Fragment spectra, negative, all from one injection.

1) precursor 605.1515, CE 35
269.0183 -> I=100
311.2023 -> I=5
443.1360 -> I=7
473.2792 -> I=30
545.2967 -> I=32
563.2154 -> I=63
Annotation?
Ion formula C28H29O15-; adduct and structure open. A better scan would help confirm this. Some main peaks are unassigned, so the spectrum may be mixed. Observed at 78.8 min.

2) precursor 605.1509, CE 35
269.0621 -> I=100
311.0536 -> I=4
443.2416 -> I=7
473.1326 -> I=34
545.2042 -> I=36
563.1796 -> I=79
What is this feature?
Tentative composition C28H29O15-. Observed at 78.5 min.

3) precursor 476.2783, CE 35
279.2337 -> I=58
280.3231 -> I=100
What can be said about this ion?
Tentative composition C23H43NO7P-. Some main peaks are unassigned, so the spectrum may be mixed. Observed at 78.8 min.

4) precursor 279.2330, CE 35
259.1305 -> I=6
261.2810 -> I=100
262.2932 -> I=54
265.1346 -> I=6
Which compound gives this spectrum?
Tentative composition C18H31O2-. Some main peaks are unassigned, so the spectrum may be mixed. Observed at 78.5 min.

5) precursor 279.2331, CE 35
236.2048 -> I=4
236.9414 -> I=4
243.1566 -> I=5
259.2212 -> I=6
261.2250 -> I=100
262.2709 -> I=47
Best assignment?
Tentative composition C18H31O2-. A better scan would help confirm this. Observed at 78.4 min.

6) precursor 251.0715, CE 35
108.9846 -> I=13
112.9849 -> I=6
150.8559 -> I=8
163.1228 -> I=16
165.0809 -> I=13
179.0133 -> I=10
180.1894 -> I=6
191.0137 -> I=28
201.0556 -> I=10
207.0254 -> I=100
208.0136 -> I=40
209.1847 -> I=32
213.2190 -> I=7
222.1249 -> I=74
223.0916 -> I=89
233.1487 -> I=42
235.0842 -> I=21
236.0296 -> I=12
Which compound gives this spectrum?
Ion formula C16H11O3-; adduct and structure open. A better scan would help confirm this. Observed at 78.6 min.

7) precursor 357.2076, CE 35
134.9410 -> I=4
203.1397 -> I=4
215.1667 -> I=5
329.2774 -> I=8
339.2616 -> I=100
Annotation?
Ion formula C22H29O4-; adduct and structure open. A better scan would help confirm this. Some main peaks are unassigned, so the spectrum may be mixed. Observed at 78.9 min.

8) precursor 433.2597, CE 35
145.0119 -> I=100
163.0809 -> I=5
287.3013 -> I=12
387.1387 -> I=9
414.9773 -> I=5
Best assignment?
Tentative composition C25H37O6-. Some main peaks are unassigned, so the spectrum may be mixed. Observed at 79.1 min.

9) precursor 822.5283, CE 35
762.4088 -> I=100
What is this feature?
Tentative composition C45H77NO10P-. Some main peaks are unassigned, so the spectrum may be mixed. Observed at 78.8 min.

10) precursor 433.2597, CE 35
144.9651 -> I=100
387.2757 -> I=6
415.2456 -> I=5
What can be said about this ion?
Tentative composition C25H37O6-. A better scan would help confirm this. Some main peaks are unassigned, so the spectrum may be mixed. Observed at 79.0 min.

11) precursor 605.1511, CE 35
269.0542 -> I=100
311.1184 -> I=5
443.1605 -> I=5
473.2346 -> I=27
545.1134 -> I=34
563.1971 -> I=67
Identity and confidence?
Ion formula C28H29O15-; adduct and structure open. A better scan would help confirm this. Some main peaks are unassigned, so the spectrum may be mixed. Observed at 78.9 min.

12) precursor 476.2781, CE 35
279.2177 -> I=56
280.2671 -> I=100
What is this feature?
Tentative composition C23H43NO7P-. Observed at 78.7 min.

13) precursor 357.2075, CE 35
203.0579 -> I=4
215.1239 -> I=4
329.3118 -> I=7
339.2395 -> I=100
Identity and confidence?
Ion formula C22H29O4-; adduct and structure open. A better scan would help confirm this. Some main peaks are unassigned, so the spectrum may be mixed. Observed at 78.9 min.

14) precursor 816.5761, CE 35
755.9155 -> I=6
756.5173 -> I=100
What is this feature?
Tentative composition C44H83NO10P-. Observed at 79.2 min.
Annotated peaks: 756.5173 = C41H75NO9P- (C3H8O lost)

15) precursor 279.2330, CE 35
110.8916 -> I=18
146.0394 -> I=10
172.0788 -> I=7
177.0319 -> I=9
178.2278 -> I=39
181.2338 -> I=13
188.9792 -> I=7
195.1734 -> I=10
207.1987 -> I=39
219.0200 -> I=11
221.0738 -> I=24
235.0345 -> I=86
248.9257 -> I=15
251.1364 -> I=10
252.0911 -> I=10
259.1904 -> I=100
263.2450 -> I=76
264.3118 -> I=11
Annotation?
Tentative composition C18H31O2-. A better scan would help confirm this. Some main peaks are unassigned, so the spectrum may be mixed. Observed at 78.7 min.

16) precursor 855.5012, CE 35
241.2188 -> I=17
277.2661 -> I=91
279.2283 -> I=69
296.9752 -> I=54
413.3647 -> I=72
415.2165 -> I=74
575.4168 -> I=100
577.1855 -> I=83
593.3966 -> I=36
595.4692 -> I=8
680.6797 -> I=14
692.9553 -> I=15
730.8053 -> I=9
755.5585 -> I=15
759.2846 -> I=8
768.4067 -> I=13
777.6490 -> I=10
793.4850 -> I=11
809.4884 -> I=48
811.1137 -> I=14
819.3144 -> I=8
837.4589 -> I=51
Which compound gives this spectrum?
Tentative composition C45H76O13P-. Observed at 79.1 min.

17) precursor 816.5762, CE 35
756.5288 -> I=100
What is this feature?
Tentative composition C44H83NO10P-. Observed at 78.7 min.
Annotated peaks: 756.5288 = C42H77O9P-•

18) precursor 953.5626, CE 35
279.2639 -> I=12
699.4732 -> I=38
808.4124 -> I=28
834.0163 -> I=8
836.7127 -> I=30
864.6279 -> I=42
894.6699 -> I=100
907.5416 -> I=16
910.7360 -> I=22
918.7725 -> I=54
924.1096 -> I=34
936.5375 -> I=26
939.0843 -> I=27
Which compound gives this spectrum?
Tentative composition C46H87N2O14P2-. This ion alone may not settle the call. Some main peaks are unassigned, so the spectrum may be mixed. Observed at 78.5 min.

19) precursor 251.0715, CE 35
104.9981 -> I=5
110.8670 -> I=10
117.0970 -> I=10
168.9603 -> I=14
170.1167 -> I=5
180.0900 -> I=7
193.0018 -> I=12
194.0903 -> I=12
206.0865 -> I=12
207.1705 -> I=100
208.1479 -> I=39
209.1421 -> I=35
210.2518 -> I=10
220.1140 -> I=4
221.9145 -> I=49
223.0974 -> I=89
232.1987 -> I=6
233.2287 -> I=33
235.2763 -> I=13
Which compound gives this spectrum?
Ion formula C16H11O3-; adduct and structure open. A better scan would help confirm this. Observed at 79.0 min.

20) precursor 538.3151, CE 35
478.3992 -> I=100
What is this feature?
Tentative composition C25H49NO9P-. Some main peaks are unassigned, so the spectrum may be mixed. Observed at 78.6 min.

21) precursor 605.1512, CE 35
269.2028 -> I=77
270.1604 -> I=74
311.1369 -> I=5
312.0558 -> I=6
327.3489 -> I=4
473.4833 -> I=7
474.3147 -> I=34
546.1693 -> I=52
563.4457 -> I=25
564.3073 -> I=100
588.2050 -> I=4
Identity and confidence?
Ion formula C28H29O15-; adduct and structure open. A better scan would help confirm this. Some main peaks are unassigned, so the spectrum may be mixed. Observed at 79.2 min.

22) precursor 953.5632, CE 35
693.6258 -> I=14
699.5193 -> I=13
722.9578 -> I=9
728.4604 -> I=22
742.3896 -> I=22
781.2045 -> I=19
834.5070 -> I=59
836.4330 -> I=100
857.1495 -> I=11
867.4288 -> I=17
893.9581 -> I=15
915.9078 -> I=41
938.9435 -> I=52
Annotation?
Tentative composition C46H87N2O14P2-. This ion alone may not settle the call. Observed at 78.5 min.

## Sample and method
Listed for the study as a whole: Petroselinum crispum, blank sample
Mass spectrometer: LTQ-FT (Thermo Fisher Scientific)
Sample: cultivar: Paramount; organism: Petroselinum crispum; tissue: shoot; treatment: greenhouse grown, 34S labeled
Title: LC-MS analysis of parsley
